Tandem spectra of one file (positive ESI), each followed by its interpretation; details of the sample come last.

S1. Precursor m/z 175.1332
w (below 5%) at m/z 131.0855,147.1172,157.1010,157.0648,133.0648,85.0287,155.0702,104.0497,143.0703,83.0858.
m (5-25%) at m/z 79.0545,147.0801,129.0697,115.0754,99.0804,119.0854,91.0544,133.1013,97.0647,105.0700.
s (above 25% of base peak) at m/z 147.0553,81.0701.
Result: Likely formula C9H18O3 ([M+H]+, ion C9H19O3+). Observed at 298 s.

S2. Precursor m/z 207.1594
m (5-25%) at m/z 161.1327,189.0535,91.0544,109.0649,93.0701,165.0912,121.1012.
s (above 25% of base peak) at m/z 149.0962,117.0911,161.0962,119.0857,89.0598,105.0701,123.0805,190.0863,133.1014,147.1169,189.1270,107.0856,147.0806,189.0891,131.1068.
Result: Likely formula C10H22O4 ([M+H]+, ion C10H23O4+). Observed at 300 s.

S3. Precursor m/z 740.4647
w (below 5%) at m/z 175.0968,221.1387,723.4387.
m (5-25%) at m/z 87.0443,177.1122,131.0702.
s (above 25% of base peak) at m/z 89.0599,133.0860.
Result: Likely HO-PEG16-OH, OCCOCCOCCOCCOCCOCCOCCOCCOCCOCCOCCOCCOCCOCCOCCOCCO (C32H66O17, [M+NH4]+). Confidence 0.84. Observed at 300 s.
Fragment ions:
  m/z 87.0443 C4H7O2+
  m/z 89.0599 C4H9O2+
  m/z 131.0702 C6H11O3+
  m/z 133.0860 C6H13O3+
  m/z 177.1122 C8H17O4+
Candidates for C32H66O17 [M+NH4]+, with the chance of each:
  HO-PEG16-OH, OCCOCCOCCOCCOCCOCCOCCOCCOCCOCCOCCOCCOCCOCCOCCOCCO: 0.84
  something else: 0.16

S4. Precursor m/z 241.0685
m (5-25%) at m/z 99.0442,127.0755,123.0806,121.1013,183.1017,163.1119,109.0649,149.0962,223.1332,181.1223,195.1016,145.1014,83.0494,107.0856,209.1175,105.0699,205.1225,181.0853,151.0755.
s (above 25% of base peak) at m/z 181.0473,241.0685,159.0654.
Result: Ion formula probably C9H14NaO6+. Confidence 0.88. Observed at 301 s.
Fragment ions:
  m/z 83.0494 C5H7O+
  m/z 99.0442 C5H7O2+
  m/z 105.0699 C8H9+
  m/z 109.0649 C7H9O+
  m/z 123.0806 C8H11O+
  m/z 127.0755 C7H11O2+
  m/z 159.0654 C7H11O4+ loss of C2H3NaO2
  m/z 181.0473 C7H10NaO4+ loss of C2H4O2
  m/z 241.0685 precursor
Candidates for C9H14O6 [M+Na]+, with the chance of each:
  triacetin, CC(=O)OCC(COC(C)=O)OC(C)=O: 0.25
  3-acetyloxy-2-(acetyloxymethyl)-2-methylpropanoic acid, CC(=O)OCC(C)(COC(C)=O)C(=O)O: 0.05
  something else: 0.70

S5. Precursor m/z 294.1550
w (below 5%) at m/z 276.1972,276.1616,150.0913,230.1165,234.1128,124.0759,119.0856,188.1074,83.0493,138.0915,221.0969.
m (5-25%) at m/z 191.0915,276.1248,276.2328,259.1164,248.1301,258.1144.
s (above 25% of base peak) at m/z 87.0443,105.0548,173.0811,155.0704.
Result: Tentatively 3R-[3R-(3R-Hydroxybutyryloxy)-butyryloxy)buteric acid, CC(O)CC(=O)OC(C)CC(=O)OC(C)CC(=O)O (C12H20O7, [M+NH4]+). Likely class: Carboxylic acids and derivatives. Confidence 0.68. Observed at 302 s.
Fragment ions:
  m/z 87.0443 C4H7O2+
  m/z 105.0548 C4H9O3+
  m/z 155.0704 C8H11O3+
  m/z 173.0811 C8H13O4+
  m/z 191.0915 C8H15O5+
Candidates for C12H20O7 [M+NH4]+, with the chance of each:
  3R-[3R-(3R-Hydroxybutyryloxy)-butyryloxy)buteric acid, CC(O)CC(=O)OC(C)CC(=O)OC(C)CC(=O)O: 0.68
  something else: 0.32

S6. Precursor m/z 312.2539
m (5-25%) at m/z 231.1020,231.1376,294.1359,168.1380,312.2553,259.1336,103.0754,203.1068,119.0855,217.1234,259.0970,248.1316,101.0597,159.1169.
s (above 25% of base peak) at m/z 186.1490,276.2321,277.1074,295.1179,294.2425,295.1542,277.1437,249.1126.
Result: Likely formula C18H33NO3 ([M+H]+, ion C18H34NO3+). Observed at 304 s.

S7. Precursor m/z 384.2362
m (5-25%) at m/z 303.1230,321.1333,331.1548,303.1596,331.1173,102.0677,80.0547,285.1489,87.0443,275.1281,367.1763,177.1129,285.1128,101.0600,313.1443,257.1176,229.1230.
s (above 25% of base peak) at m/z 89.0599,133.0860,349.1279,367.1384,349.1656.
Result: By mass alone: 133.0860 C6H13O3+, 101.0600 C5H9O2+, 89.0599 C4H9O2+, 87.0443 C4H7O2+. Possible markers: 133.0860 (polyethylene glycol unit), 89.0599 (polyethylene glycol unit). Observed at 306 s.

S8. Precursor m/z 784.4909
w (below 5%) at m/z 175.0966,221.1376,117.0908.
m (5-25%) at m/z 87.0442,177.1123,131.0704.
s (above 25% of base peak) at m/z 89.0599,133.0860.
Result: Likely HO-PEG17-OH, OCCOCCOCCOCCOCCOCCOCCOCCOCCOCCOCCOCCOCCOCCOCCOCCOCCO (C34H70O18, [M+NH4]+). Likely class: Organooxygen compounds. Confidence 0.87. Observed at 307 s.
Fragment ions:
  m/z 87.0442 C4H7O2+
  m/z 89.0599 C4H9O2+
  m/z 131.0704 C6H11O3+
  m/z 133.0860 C6H13O3+
  m/z 175.0966 C8H15O4+
  m/z 177.1123 C8H17O4+
Candidates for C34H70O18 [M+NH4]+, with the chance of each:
  HO-PEG17-OH, OCCOCCOCCOCCOCCOCCOCCOCCOCCOCCOCCOCCOCCOCCOCCOCCOCCO: 0.87
  something else: 0.13

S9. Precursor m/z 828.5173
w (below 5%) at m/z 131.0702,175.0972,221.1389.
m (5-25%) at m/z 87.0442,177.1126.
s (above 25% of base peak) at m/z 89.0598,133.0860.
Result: Likely OCCOCCOCCOCCOCCOCCOCCOCCOCCOCCOCCOCCOCCOCCOCCOCCOCCOCCO (C36H74O19, [M+NH4]+). Likely class: Organooxygen compounds. Confidence 0.70. Observed at 313 s.
Fragment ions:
  m/z 87.0442 C4H7O2+
  m/z 89.0598 C4H9O2+
  m/z 131.0702 C6H11O3+
  m/z 133.0860 C6H13O3+
  m/z 177.1126 C8H17O4+
Candidates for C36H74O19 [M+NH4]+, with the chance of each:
  OCCOCCOCCOCCOCCOCCOCCOCCOCCOCCOCCOCCOCCOCCOCCOCCOCCOCCO: 0.70
  something else: 0.30

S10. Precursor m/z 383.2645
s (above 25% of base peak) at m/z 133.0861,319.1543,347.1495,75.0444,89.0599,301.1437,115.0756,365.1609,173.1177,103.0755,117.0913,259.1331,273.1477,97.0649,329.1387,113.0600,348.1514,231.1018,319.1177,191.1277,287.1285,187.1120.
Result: Ion formula probably C18H39O8+. A better scan would help confirm this. Confidence 0.74. Observed at 314 s.
Fragment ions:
  m/z 75.0444 C3H7O2+
  m/z 89.0599 C4H9O2+
  m/z 97.0649 C6H9O+
  m/z 103.0755 C5H11O2+
  m/z 113.0600 C6H9O2+
  m/z 115.0756 C6H11O2+
  m/z 117.0913 C6H13O2+
  m/z 133.0861 C6H13O3+
  m/z 173.1177 C9H17O3+
  m/z 187.1120 C13H15O+
  m/z 191.1277 C9H19O4+

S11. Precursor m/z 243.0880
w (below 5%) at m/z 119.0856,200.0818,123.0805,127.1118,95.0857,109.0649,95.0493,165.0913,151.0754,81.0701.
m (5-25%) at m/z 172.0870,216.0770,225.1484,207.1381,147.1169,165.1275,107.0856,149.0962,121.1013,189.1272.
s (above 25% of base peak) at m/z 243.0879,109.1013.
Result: Ion formula C12H11N4O2+; adduct and structure open. Observed at 320 s.

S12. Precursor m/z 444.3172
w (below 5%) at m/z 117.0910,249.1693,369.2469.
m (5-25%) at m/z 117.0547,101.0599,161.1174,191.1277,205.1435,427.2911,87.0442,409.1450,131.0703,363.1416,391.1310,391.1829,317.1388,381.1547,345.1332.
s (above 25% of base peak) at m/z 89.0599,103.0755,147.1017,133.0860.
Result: Likely formula C20H42O9 ([M+NH4]+, ion C20H46NO9+). Likely class: Organooxygen compounds. Confidence 0.90. Observed at 321 s.
Fragment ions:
  m/z 87.0442 C4H7O2+
  m/z 89.0599 C4H9O2+
  m/z 101.0599 C5H9O2+
  m/z 103.0755 C5H11O2+
  m/z 117.0547 C5H9O3+
  m/z 117.0910 C6H13O2+
  m/z 131.0703 C6H11O3+
  m/z 133.0860 C6H13O3+
  m/z 147.1017 C7H15O3+
  m/z 161.1174 C8H17O3+
  m/z 191.1277 C9H19O4+
  m/z 205.1435 C10H21O4+
  m/z 427.2911 C20H43O9+ loss of NH3

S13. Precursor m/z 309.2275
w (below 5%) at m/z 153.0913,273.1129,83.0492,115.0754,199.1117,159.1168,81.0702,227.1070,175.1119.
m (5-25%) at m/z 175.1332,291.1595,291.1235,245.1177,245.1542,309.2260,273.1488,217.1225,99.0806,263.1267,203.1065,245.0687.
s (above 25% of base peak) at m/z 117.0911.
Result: Ion formula probably C15H33O6+. Confidence 0.72. Observed at 322 s.
Fragment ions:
  m/z 81.0702 C6H9+
  m/z 83.0492 C5H7O+
  m/z 99.0806 C6H11O+
  m/z 115.0754 C6H11O2+
  m/z 117.0911 C6H13O2+
  m/z 153.0913 C9H13O2+
  m/z 159.1168 C12H15+
  m/z 175.1332 C9H19O3+
  m/z 309.2260 precursor
Candidates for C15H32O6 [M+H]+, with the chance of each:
  PPG (5), CC(O)COC(C)COC(C)COC(C)COC(C)CO: 0.18
  CC(O)COC(C)COCC(C)OCC(C)OCC(C)O: 0.05
  something else: 0.77

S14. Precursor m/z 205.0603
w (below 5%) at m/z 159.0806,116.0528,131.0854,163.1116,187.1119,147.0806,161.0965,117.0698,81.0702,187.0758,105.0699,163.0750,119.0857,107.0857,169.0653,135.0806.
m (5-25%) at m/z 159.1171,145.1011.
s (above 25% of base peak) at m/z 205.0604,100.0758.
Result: Ion formula C6H15NaO4P+; adduct and structure open. This ion alone may not settle the call. Observed at 322 s.

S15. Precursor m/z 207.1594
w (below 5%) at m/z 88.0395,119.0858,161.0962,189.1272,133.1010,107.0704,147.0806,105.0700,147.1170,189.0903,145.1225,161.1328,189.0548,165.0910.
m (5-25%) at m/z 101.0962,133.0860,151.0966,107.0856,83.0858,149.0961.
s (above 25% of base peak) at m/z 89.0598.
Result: [M+H]+ of C10H22O4; probably Triethylene glycol monobutyl ether, CCCCOCCOCCOCCO or a near isomer. Likely class: Organooxygen compounds. Confidence 0.73. Observed at 324 s.
Fragment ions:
  m/z 83.0858 C6H11+
  m/z 89.0598 C4H9O2+
  m/z 101.0962 C6H13O+
  m/z 107.0856 C8H11+
  m/z 119.0858 C9H11+ loss of CH12O4
  m/z 133.0860 C6H13O3+ loss of C4H10O
  m/z 151.0966 C6H15O4+ loss of C4H8
Candidates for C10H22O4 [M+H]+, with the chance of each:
  Triethylene glycol monobutyl ether, CCCCOCCOCCOCCO: 0.27
  something else: 0.73

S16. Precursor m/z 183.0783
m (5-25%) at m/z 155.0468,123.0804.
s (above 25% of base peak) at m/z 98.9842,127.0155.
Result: [M+H]+ of C6H15O4P; probably Triethyl phosphate, CCOP(=O)(OCC)OCC or a near isomer. Likely class: Organic phosphoric acids and derivatives. Confidence 0.76. Observed at 326 s.
Fragment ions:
  m/z 98.9842 H4O4P+ loss of C6H12
  m/z 127.0155 C2H8O4P+ loss of C4H8
  m/z 155.0468 C4H12O4P+ loss of C2H4
Candidates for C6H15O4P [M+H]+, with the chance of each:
  Triethyl phosphate, CCOP(=O)(OCC)OCC: 0.49
  something else: 0.51

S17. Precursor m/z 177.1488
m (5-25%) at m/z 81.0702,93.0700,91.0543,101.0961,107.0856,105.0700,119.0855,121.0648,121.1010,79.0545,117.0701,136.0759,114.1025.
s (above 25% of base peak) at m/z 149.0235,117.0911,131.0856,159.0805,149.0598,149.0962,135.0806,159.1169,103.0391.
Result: Likely formula C9H20O3 ([M+H]+, ion C9H21O3+). Observed at 326 s.

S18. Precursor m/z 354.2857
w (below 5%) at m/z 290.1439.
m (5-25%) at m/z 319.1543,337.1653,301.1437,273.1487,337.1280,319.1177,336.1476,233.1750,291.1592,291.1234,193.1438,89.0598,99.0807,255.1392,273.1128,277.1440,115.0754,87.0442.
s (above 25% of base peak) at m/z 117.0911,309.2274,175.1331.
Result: Likely formula C17H36O6 ([M+NH4]+, ion C17H40NO6+). A better scan would help confirm this. Confidence 0.82. Observed at 329 s.
Fragment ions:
  m/z 87.0442 C4H7O2+
  m/z 89.0598 C4H9O2+
  m/z 99.0807 C6H11O+
  m/z 115.0754 C6H11O2+
  m/z 117.0911 C6H13O2+
  m/z 175.1331 C9H19O3+
  m/z 193.1438 C9H21O4+
  m/z 309.2274 C15H33O6+ loss of C2H7N

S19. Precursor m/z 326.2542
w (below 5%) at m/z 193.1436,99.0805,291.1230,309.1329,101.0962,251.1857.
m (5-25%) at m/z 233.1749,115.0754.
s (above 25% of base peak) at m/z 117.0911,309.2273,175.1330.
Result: Tentatively PPG (5), CC(O)COC(C)COC(C)COC(C)COC(C)CO or a related isomer (C15H32O6, [M+NH4]+). Likely class: Organooxygen compounds. Confidence 0.57. Observed at 331 s.
Fragment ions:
  m/z 99.0805 C6H11O+
  m/z 115.0754 C6H11O2+
  m/z 117.0911 C6H13O2+
  m/z 175.1330 C9H19O3+
  m/z 193.1436 C9H21O4+
  m/z 233.1749 C12H25O4+ loss of C3H11NO2
  m/z 309.2273 C15H33O6+ loss of NH3
Candidates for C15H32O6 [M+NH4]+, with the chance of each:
  PPG (5), CC(O)COC(C)COC(C)COC(C)COC(C)CO: 0.33
  OCCCOCCCOCCCOCCCOCCCO: 0.22
  CC(O)COCC(C)OCC(C)OCC(C)OCC(C)O (in silico): 0.06
  CC(O)COC(C)COCC(C)OCC(C)OCC(C)O: 0.04
  CC(O)COCC(C)OC(C)COCC(C)OC(C)CO: 0.03
  something else: 0.32

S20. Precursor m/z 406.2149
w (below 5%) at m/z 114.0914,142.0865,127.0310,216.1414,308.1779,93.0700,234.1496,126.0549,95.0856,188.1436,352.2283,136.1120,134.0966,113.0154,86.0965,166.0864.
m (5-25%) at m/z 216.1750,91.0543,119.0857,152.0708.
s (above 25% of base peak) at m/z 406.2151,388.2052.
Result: Tentatively halichlorine, CC1C=CC(O)C=C(Cl)CCOC(=O)C2=CCC3CCCC4(CCCC14)N3C2 or a related isomer (C23H32ClNO3, [M+H]+). Confidence 0.51. Observed at 333 s.
Fragment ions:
  m/z 86.0965 C5H12N+
  m/z 91.0543 C7H7+
  m/z 93.0700 C7H9+
  m/z 95.0856 C7H11+
  m/z 113.0154 C6H6Cl+
  m/z 114.0914 C6H12NO+
  m/z 119.0857 C9H11+
  m/z 126.0549 C6H8NO2+
  m/z 127.0310 C7H8Cl+
  m/z 134.0966 C9H12N+
  m/z 136.1120 C9H14N+
  m/z 142.0865 C7H12NO2+
  m/z 152.0708 C8H10NO2+
  m/z 166.0864 C9H12NO2+
  m/z 188.1436 C13H18N+
  m/z 216.1750 C15H22N+
  m/z 234.1496 C14H20NO2+
  m/z 308.1779 C18H27ClNO+ loss of C5H6O2
  m/z 352.2283 C23H30NO2+ loss of H3ClO
  m/z 388.2052 C23H31ClNO2+ loss of H2O
  m/z 406.2151 precursor
Candidates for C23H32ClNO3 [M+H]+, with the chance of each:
  halichlorine, CC1C=CC(O)C=C(Cl)CCOC(=O)C2=CCC3CCCC4(CCCC14)N3C2: 0.27
  something else: 0.73

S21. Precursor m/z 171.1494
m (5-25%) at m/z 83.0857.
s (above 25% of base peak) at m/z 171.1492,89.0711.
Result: Likely formula C9H18N2O ([M+H]+, ion C9H19N2O+). Confidence 0.93. Observed at 336 s.
Fragment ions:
  m/z 83.0857 C6H11+ loss of C3H8N2O
  m/z 89.0711 C3H9N2O+ loss of C6H10
  m/z 171.1492 precursor
Candidates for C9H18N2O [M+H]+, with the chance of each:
  2-amino-N-cyclohexylpropanamide, CC(N)C(=O)NC1CCCCC1: 0.08
  2-(methylamino)-N-(1-methylcyclopentyl)acetamide, CNCC(=O)NC1(C)CCCC1: 0.04
  1-Cyclohexyl-3-ethylurea, CCNC(=O)NC1CCCCC1: 0.04
  something else: 0.84

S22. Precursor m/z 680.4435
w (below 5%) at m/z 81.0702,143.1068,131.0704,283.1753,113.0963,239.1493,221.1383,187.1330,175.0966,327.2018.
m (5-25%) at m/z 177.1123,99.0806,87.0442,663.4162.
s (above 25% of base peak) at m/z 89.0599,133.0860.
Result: Likely formula C30H62O15 ([M+NH4]+, ion C30H66NO15+). Likely class: Organooxygen compounds. Confidence 0.86. Observed at 336 s.
Fragment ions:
  m/z 81.0702 C6H9+
  m/z 87.0442 C4H7O2+
  m/z 89.0599 C4H9O2+
  m/z 99.0806 C6H11O+
  m/z 113.0963 C7H13O+
  m/z 131.0704 C6H11O3+
  m/z 133.0860 C6H13O3+
  m/z 143.1068 C8H15O2+
  m/z 177.1123 C8H17O4+
  m/z 283.1753 C12H27O7+
  m/z 663.4162 C30H63O15+ loss of NH3
Candidates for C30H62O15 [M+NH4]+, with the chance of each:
  CCOCCOCCOCCOCCOCCOCCOCCOCCOCCOCCOCCOCCOCCOCCO: 0.43
  OCCOCCOCCOCCOCCOCCOCCCCOCCOCCOCCOCCOCCOCCOCCO: 0.17
  something else: 0.40

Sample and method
Source given for the study: environmental samples
Instrument: Q Exactive
Study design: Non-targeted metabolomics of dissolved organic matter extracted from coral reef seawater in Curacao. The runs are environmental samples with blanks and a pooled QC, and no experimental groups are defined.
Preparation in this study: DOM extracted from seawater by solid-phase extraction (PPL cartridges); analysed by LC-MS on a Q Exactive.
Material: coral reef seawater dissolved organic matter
Setting: coral reef
Method: Q Exactive LC-MS
Extract: solid-phase extraction (PPL)
Title: DOM - Curacao Coral Reef
MassIVE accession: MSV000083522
